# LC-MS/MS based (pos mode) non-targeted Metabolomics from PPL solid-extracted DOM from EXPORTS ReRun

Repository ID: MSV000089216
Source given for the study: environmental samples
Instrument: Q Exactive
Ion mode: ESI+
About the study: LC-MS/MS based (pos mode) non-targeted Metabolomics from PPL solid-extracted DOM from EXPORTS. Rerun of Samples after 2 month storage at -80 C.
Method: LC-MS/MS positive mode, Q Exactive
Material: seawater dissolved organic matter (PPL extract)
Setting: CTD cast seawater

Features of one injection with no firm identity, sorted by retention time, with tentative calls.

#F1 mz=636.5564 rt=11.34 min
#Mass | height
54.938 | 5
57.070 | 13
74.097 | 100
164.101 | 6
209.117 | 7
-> Best ion formula, uncertain: C39H74NO5+. Confidence 0.52.
Assigned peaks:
  57.070 C4H9+

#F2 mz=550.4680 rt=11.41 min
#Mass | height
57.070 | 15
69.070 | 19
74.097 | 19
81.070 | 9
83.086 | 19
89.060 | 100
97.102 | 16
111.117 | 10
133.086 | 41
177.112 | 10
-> Tentatively CCCCCCCCC=CCCCCCCCCOCCOCCOCCOCCOCCOCCO or a related isomer (C30H60O7, [M+NH4]+). Class: Organooxygen compounds. Confidence 0.63.
Assigned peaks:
  57.070 C4H9+
  69.070 C5H9+
  81.070 C6H9+
  83.086 C6H11+
  97.102 C7H13+
  111.117 C8H15+
Candidates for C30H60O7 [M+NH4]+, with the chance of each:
  63% CCCCCCCCC=CCCCCCCCCOCCOCCOCCOCCOCCOCCO
  37% other

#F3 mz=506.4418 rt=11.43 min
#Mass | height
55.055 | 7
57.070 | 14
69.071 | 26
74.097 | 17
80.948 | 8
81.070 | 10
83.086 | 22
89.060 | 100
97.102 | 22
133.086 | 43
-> Tentatively CCCCCCCCC=CCCCCCCCCOCCOCCOCCOCCOCCO or a related isomer (C28H56O6, [M+NH4]+). Class: Organooxygen compounds. Confidence 0.60.
Assigned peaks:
  55.055 C4H7+
  57.070 C4H9+
  69.071 C5H9+
  81.070 C6H9+
  83.086 C6H11+
  97.102 C7H13+
Candidates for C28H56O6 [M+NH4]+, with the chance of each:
  60% CCCCCCCCC=CCCCCCCCCOCCOCCOCCOCCOCCO
  40% other
